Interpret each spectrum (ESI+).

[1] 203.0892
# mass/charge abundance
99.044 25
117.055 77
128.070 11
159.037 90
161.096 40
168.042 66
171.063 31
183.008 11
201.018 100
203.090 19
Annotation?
Neutral losses: CH4O to 171.063. Formula: undetermined. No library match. Elutes at 0.5 min.

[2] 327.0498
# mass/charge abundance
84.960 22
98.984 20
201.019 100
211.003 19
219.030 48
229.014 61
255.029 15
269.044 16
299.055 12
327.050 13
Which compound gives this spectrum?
Reads as metal adduct ion. Estimated probability 0.68. Elutes at 0.6 min.

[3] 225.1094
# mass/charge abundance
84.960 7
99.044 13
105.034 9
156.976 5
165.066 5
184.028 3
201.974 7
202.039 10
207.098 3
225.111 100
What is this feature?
Neutral losses: H2O to 207.098. Low-mass fragments fit 99.044 C5H7O2+. Formula: undetermined. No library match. Elutes at 0.6 min.

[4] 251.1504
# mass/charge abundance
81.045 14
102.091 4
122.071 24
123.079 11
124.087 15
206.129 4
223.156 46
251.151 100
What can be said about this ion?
Ion C12H19N4O2+, likely [M+H]+ of C12H18N4O2; structure open. Estimated probability 0.75. Elutes at 0.6 min.
Assigned peaks: 251.151 C12H19N4O2+ (precursor); 223.156 C11H19N4O+ (loss of CO); 206.129 C11H16N3O+ (loss of CH3NO); 124.087 C6H10N3+ (loss of C6H9NO2); 123.079 C6H9N3+•; 122.071 C6H8N3+ (loss of C6H11NO2); 102.091 C5H12NO+ (loss of C7H7N3O); 81.045 C4H5N2+ (loss of C8H14N2O2)
Chance of each structure for C12H18N4O2 [M+H]+: CC(=CCCO)N(C=O)Cc1cnc(C)nc1N 19%; CCC(=O)C(C)N(C=O)Cc1cnc(C)nc1N (in silico) 9%; other 72%

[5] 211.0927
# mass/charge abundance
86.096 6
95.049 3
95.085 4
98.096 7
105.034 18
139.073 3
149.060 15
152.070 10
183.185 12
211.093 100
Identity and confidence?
Low-mass fragments fit 95.085 C7H11+. Formula: undetermined. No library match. Elutes at 0.6 min.

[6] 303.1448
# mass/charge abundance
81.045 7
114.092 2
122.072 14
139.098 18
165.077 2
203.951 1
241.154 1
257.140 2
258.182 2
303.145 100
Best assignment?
Neutral losses: CH2O2 to 257.140. Candidate ion formulas, none certain: C15H19N4O3+ (score 0.72, explains 69%). If right, neutral C15H18N4O3, [M+H]+. Under C15H19N4O3+: main product ions: 257.140 C14H17N4O+, 165.077 C7H9N4O+, 139.098 C6H11N4+, 122.072 C6H8N3+, 114.092 C6H12NO+, 81.045 C4H5N2+. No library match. Elutes at 0.6 min.

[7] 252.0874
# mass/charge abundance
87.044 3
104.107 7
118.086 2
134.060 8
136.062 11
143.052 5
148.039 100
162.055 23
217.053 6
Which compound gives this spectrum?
Ion formula probably C12H14NO5+. Estimated probability 0.61. Elutes at 0.7 min.
Assigned peaks: 162.055 C9H8NO2+ (loss of C3H6O3); 148.039 C8H6NO2+ (loss of C4H8O3); 134.060 C8H8NO+ (loss of C4H6O4)

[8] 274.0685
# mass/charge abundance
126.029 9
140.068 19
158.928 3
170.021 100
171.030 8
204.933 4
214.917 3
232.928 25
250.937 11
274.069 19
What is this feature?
Candidate ion formulas, none certain: C7H17NO8P+ (score 0.11, explains 36%); C12H13NNaO5+ (score 0.08, explains 54%). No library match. Elutes at 0.7 min.

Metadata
Organism or sample type: Amycolatopsis
MS platform: Q-Exactive
Study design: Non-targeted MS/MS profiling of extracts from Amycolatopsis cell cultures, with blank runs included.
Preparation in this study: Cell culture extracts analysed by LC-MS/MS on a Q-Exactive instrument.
This injection: material: cell culture extract; method: Q-Exactive LC-MS/MS
Data set: Amycolatopsis Extracts
MassIVE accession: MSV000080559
